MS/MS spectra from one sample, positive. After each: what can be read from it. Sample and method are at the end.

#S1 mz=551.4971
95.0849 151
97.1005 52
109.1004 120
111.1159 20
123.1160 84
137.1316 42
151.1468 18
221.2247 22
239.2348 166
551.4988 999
The ion is C35H67O4+. Likely class: Glycerolipids. Estimated probability 1.00. tR 47.2 min.

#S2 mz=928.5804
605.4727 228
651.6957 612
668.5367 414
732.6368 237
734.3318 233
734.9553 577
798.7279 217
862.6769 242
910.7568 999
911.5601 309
Best ion formula, uncertain: C49H87NO13P+. Another ion of the same compound would help confirm this. Much of the strong signal is not assigned to this ion. tR 47.2 min.

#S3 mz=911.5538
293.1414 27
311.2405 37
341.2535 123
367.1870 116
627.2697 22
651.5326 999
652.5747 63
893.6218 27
C49H84O13P+; most likely C49H83O13P as [M+H]+. No structure assigned. Likely class: Glycerophospholipids. This scan alone may not settle the call. Estimated probability 0.87. tR 47.2 min.

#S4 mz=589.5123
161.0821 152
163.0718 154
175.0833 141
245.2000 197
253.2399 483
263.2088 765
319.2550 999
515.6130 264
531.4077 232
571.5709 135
The ion is C38H69O4+. This scan alone may not settle the call. Much of the strong signal is not assigned to this ion. tR 47.3 min.

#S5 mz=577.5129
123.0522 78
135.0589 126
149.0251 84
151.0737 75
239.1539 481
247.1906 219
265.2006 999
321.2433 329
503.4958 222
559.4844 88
The ion is C37H69O4+. This scan alone may not settle the call. tR 47.4 min.

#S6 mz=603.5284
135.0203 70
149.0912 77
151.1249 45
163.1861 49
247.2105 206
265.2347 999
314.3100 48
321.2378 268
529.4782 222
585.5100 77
The ion is C39H71O4+. This scan alone may not settle the call. Much of the strong signal is not assigned to this ion. tR 47.4 min.

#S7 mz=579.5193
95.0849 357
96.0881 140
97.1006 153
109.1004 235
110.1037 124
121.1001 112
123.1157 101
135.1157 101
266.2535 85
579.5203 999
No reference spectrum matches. Tentative formulas, best first: C39H67N2O+, score 0.08. Low-mass fragments fit 123.1157 C9H15+, 121.1001 C9H13+, 109.1004 C8H13+, 97.1006 C7H13+, 95.0849 C7H11+. tR 47.8 min.

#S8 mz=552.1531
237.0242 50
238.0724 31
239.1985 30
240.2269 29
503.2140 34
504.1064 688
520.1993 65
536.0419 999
Likely siloxane background ion. This scan alone may not settle the call. Estimated probability 0.81. tR 48.0 min.

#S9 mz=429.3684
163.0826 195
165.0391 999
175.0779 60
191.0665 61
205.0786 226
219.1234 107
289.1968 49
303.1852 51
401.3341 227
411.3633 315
Best ion formula, uncertain: C29H49O2+. This scan alone may not settle the call. Much of the strong signal is not assigned to this ion. tR 48.0 min.

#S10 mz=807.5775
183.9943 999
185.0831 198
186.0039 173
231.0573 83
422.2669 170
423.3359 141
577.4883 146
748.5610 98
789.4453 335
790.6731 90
Probably PC 34:2;O2, C42H80NO10P, as [M+NH4]+. This scan alone may not settle the call. Estimated probability 0.74. tR 48.3 min.

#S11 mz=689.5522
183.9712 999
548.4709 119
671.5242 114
The ion is C38H78N2O6P+. This scan alone may not settle the call. Much of the strong signal is not assigned to this ion. tR 48.4 min.

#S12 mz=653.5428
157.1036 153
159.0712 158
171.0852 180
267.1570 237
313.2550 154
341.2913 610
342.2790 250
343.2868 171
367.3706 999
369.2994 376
The ion is C43H73O4+. This scan alone may not settle the call. Much of the strong signal is not assigned to this ion. tR 48.4 min.

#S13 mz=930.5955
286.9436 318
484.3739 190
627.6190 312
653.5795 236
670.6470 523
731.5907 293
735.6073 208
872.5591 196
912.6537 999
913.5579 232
Best ion formula, uncertain: C49H89NO13P+. This scan alone may not settle the call. tR 48.4 min.

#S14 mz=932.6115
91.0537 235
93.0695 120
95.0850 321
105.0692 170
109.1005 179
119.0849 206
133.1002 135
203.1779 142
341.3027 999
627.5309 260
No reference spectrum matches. Formula: undetermined. Low-mass fragments fit 119.0849 C9H11+, 109.1005 C8H13+, 105.0692 C8H9+, 95.0850 C7H11+, 91.0537 C7H7+. Often a marker: 91.0537 (benzyl or tropylium); isomers are possible. tR 48.5 min.

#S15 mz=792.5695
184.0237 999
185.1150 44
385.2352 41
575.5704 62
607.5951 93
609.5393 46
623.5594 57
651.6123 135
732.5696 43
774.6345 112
Best ion formula, uncertain: C42H83NO10P+. This scan alone may not settle the call. Estimated probability 0.83. tR 48.7 min.

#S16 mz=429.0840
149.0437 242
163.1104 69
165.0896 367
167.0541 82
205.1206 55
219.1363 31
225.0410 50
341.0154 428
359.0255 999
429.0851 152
Likely siloxane background ion. Estimated probability 0.95. tR 49.0 min.

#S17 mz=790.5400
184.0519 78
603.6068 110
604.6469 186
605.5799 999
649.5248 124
Best ion formula, uncertain: C42H80NO10S+. tR 49.1 min.

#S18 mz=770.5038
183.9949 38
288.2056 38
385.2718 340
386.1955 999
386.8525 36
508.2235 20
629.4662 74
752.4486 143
Best ion formula, uncertain: C45H73NO7P+. This scan alone may not settle the call. tR 49.2 min.

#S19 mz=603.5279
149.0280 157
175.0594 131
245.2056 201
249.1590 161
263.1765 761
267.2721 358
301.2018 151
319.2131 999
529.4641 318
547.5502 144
The ion is C39H71O4+. This scan alone may not settle the call. tR 49.4 min.

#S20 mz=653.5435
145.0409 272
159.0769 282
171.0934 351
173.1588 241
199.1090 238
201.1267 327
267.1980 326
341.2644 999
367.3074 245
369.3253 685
The ion is C43H73O4+. This scan alone may not settle the call. Much of the strong signal is not assigned to this ion. tR 49.5 min.

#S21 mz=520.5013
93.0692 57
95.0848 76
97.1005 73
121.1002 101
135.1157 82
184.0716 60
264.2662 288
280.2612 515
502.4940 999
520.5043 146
A weak lead: Cer 34:1;O2, C34H67NO3, [M+H-H2O]+. Estimated probability 0.66. tR 50.1 min.

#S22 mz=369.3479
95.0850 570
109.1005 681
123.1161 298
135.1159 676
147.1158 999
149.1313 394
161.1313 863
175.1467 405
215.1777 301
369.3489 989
[M+H-H2O]+ of C27H46O; a weak lead is Cholesterol, CC(C)CCCC(C)C1CCC2C3CC=C4CC(O)CCC4(C)C3CCC12C or something close to it. Likely class: Steroids and steroid derivatives. Estimated probability 0.61. tR 50.3 min.
Ranked candidates for C27H46O [M+H-H2O]+: 0.31 Cholesterol, CC(C)CCCC(C)C1CCC2C3CC=C4CC(O)CCC4(C)C3CCC12C; 0.69 other

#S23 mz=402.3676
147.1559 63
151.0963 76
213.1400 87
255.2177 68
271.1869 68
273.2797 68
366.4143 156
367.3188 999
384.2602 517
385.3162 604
The ion is C27H48NO+. This scan alone may not settle the call. Much of the strong signal is not assigned to this ion. tR 50.3 min.

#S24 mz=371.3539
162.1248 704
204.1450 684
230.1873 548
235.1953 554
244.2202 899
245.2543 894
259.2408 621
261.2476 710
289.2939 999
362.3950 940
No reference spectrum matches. Formula: undetermined. tR 50.5 min.

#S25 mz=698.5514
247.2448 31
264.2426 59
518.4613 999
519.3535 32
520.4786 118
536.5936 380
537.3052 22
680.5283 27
Likely inorganic or metal-containing ion. This scan alone may not settle the call. Estimated probability 0.77. tR 50.5 min.

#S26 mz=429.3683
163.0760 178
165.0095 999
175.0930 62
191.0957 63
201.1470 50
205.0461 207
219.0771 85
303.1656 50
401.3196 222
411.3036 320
The ion is C29H49O2+. This scan alone may not settle the call. Much of the strong signal is not assigned to this ion. tR 50.6 min.

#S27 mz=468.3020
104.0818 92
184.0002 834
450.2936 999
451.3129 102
Best ion formula, uncertain: C22H47NO7P+. Estimated probability 0.65. tR 50.9 min.

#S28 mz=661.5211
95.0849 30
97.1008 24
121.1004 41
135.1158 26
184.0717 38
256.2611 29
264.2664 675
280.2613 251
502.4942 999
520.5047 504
Probably PE-Cer 34:1;O2, C36H73N2O6P, as [M+H]+. Estimated probability 0.83. tR 51.0 min.

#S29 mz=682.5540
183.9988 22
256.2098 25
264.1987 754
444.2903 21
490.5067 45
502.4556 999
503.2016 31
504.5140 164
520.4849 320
A weak lead: HexCer 34:1;O2, C40H77NO8, [M+H-H2O]+. This scan alone may not settle the call. Estimated probability 0.68. tR 51.6 min.

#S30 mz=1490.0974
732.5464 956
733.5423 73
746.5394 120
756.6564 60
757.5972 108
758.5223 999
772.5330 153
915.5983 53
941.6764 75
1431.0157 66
Best ion formula, uncertain: C80H160N2NaO16P2+. Another ion of the same compound would help confirm this. Much of the strong signal is not assigned to this ion. tR 51.7 min.

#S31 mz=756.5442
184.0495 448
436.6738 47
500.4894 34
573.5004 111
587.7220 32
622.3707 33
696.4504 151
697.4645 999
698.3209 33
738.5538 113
Best ion formula, uncertain: C40H80NNaO8P+. tR 51.7 min.

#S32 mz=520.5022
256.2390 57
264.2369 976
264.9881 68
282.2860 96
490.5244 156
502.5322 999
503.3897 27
The ion is C34H66NO2+. This scan alone may not settle the call. Much of the strong signal is not assigned to this ion. tR 51.8 min.

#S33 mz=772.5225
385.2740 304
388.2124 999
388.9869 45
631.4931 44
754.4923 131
The ion is C45H75NO7P+. Likely class: Glycerophospholipids. This scan alone may not settle the call. Estimated probability 0.96. tR 51.9 min.

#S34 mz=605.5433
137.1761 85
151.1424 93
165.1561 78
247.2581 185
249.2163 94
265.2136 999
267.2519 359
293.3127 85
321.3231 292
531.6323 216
The ion is C39H73O4+. This scan alone may not settle the call. tR 51.9 min.

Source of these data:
Organism: Mus musculus
This injection: material: lung; strain: C57BL/6J; method: LC-MS/MS lipidomics, HSS T3 column, Velos Orbitrap, positive mode
Data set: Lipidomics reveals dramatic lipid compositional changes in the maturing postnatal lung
